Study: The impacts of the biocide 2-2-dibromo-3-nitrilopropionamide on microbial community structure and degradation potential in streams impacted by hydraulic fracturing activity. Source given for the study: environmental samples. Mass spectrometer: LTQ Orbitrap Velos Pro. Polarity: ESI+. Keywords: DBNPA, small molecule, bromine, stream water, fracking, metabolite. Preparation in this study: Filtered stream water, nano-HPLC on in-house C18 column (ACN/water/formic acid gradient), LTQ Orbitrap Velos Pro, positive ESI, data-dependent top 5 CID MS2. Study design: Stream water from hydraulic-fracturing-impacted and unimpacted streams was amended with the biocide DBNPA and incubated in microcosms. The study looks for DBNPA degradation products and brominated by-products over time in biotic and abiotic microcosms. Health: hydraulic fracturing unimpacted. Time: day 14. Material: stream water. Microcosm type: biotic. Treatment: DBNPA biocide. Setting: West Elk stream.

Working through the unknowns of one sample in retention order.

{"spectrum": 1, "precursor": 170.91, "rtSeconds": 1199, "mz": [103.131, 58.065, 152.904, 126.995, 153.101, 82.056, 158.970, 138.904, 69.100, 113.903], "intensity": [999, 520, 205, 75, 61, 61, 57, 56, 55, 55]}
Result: Unassigned.

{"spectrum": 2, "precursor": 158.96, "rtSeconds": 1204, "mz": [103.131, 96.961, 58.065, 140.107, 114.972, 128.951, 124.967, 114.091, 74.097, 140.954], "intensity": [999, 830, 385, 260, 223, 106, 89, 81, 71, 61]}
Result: Unknown.

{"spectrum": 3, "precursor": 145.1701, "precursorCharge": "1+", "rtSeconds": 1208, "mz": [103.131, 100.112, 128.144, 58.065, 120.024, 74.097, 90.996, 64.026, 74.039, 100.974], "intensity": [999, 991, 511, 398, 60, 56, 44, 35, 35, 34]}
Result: No annotation.
